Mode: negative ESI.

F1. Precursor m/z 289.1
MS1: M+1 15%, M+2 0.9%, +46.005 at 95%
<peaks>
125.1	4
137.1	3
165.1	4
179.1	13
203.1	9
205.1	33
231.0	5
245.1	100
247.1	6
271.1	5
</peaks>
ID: Ion formula probably C15H13O6-. This scan alone may not settle the call. Retention time: 19.0 min. Energy setting: 35.

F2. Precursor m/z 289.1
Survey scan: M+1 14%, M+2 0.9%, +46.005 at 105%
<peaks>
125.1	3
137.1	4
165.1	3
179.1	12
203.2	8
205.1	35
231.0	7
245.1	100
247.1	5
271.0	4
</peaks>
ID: Ion formula probably C15H13O6-. This scan alone may not settle the call. Retention time: 19.1 min. Energy setting: 35.

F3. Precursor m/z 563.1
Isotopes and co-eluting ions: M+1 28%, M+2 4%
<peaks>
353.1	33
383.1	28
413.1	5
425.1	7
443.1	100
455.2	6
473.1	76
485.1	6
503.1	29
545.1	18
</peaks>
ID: The ion is C26H27O14-. This scan alone may not settle the call. Retention time: 19.8 min. Energy setting: 35.

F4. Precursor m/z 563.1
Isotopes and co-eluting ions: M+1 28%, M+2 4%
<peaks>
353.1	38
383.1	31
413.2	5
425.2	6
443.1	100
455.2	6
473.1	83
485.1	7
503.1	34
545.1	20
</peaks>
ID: The ion is C26H27O14-. This scan alone may not settle the call. Retention time: 19.9 min. Energy setting: 35.

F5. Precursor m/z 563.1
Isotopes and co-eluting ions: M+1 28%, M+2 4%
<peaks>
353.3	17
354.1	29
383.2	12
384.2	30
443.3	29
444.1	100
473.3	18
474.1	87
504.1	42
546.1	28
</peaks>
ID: The ion is C26H27O14-. This scan alone may not settle the call. Retention time: 19.9 min. Energy setting: 35.

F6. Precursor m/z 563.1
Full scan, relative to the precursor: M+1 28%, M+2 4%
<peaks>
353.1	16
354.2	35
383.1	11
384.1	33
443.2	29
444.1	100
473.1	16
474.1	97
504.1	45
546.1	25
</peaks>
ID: The ion is C26H27O14-. This scan alone may not settle the call. Retention time: 19.9 min. Energy setting: 35.

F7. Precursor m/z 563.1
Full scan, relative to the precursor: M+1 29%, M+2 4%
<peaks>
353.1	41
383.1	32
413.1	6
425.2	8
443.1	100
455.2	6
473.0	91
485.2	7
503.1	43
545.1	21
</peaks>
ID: The ion is C26H27O14-. This scan alone may not settle the call. Retention time: 19.9 min. Energy setting: 35.

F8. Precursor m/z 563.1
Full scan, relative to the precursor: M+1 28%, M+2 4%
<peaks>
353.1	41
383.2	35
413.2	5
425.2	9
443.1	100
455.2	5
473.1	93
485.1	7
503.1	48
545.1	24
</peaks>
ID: The ion is C26H27O14-. This scan alone may not settle the call. Retention time: 19.9 min. Energy setting: 35.

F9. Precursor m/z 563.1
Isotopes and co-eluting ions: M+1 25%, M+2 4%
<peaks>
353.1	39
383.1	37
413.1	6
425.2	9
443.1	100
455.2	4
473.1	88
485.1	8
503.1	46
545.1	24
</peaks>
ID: The ion is C26H27O14-. This scan alone may not settle the call. Retention time: 20.0 min. Energy setting: 35.

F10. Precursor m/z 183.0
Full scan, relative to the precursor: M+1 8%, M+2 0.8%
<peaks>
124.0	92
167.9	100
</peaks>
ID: Reads as inorganic or metal-containing ion. Retention time: 20.0 min. Energy setting: 35.

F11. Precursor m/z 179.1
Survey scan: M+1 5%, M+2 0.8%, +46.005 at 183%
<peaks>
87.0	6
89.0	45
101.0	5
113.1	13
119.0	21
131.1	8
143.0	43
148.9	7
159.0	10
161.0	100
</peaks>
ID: Ion formula probably C6H11O6-. This ion alone may not settle the call. Retention time: 20.2 min. Energy setting: 35.

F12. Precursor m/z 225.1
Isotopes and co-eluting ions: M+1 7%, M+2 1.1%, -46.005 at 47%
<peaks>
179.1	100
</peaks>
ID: Ion formula probably C7H13O8-. This scan alone may not settle the call. Retention time: 20.3 min. Energy setting: 35.

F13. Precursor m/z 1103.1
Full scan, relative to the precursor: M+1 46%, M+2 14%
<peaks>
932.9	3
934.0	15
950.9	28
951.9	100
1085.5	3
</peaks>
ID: Ion formula probably C48H31O31-. This scan alone may not settle the call. Retention time: 20.4 min. Energy setting: 35.

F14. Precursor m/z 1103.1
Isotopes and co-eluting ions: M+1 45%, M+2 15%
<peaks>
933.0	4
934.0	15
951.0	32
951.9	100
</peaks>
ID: Ion formula probably C48H31O31-. This scan alone may not settle the call. Retention time: 20.5 min. Energy setting: 35.

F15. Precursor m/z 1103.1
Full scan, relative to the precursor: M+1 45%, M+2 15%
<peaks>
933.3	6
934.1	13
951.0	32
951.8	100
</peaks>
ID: Likely formula C48H32O31 ([M-H]-, ion C48H31O31-). Retention time: 20.6 min. Energy setting: 35.

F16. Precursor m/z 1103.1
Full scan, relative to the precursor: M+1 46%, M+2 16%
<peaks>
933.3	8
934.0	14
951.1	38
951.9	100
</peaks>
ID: Ion formula probably C48H31O31-. This scan alone may not settle the call. Retention time: 20.7 min. Energy setting: 35.

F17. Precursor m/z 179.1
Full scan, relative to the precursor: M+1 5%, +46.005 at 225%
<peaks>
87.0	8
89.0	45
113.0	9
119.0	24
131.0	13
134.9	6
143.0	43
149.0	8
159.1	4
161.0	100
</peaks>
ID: Ion formula probably C6H11O6-. This scan alone may not settle the call. Retention time: 20.7 min. Energy setting: 35.

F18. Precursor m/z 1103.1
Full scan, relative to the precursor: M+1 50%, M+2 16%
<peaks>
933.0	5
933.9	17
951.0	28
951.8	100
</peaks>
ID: Ion formula probably C48H31O31-. This scan alone may not settle the call. Retention time: 20.7 min. Energy setting: 35.

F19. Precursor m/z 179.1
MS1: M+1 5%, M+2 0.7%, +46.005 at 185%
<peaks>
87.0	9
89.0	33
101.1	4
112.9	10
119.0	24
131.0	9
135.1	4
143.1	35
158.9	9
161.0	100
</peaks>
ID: Ion formula probably C6H11O6-. This scan alone may not settle the call. Retention time: 20.7 min. Energy setting: 35.

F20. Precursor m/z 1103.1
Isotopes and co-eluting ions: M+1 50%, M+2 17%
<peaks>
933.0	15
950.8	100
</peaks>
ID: Ion formula probably C48H31O31-. This scan alone may not settle the call. Retention time: 20.7 min. Energy setting: 35.

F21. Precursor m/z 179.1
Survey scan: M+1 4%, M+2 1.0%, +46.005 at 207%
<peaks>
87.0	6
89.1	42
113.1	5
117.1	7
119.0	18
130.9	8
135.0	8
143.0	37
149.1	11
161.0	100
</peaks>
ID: Ion formula probably C6H11O6-. This scan alone may not settle the call. Retention time: 20.7 min. Energy setting: 35.

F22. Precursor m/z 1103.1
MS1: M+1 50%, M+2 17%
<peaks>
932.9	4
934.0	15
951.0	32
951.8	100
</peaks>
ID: Ion formula probably C48H31O31-. This scan alone may not settle the call. Retention time: 20.7 min. Energy setting: 35.

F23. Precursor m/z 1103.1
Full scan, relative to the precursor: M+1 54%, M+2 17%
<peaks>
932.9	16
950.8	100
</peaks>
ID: Ion formula probably C48H31O31-. This scan alone may not settle the call. Retention time: 20.7 min. Energy setting: 35.

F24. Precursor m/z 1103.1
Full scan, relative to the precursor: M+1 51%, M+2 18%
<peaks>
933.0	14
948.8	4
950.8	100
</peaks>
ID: Ion formula probably C48H31O31-. This scan alone may not settle the call. Retention time: 20.8 min. Energy setting: 35.

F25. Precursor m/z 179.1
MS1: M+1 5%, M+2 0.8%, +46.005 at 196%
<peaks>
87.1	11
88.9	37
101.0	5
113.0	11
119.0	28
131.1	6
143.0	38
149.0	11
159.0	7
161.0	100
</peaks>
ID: Ion formula probably C6H11O6-. Retention time: 20.8 min. Energy setting: 35.

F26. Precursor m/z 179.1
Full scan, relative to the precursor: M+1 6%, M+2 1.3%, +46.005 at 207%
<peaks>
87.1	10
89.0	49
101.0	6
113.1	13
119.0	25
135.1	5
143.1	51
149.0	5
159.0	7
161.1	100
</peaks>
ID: Ion formula probably C6H11O6-. This scan alone may not settle the call. Retention time: 20.8 min. Energy setting: 35.

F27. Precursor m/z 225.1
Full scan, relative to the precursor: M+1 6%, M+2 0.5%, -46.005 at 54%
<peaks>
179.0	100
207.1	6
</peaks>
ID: Ion formula probably C7H13O8-. Retention time: 21.9 min. Energy setting: 35.

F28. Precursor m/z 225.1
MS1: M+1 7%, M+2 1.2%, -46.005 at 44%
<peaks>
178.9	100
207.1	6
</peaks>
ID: Ion formula probably C7H13O8-. This scan alone may not settle the call. Retention time: 22.1 min. Energy setting: 35.

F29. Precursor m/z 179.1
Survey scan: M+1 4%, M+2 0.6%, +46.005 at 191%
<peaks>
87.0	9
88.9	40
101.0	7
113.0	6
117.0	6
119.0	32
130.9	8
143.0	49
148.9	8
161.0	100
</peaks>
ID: Ion formula probably C6H11O6-. This ion alone may not settle the call. Retention time: 22.3 min. Energy setting: 35.

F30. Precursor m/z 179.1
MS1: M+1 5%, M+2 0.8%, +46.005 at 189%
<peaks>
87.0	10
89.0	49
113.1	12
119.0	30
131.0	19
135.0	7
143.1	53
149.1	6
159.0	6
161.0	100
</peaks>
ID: Ion formula probably C6H11O6-. This ion alone may not settle the call. Retention time: 22.3 min. Energy setting: 35.

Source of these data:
Listed for the study as a whole: Jatropha curcas, blank sample
Instrument: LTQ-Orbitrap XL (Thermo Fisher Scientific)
Sample: dev stage: stage 2; organism: Jatropha curcas; tissue: fruit
Title: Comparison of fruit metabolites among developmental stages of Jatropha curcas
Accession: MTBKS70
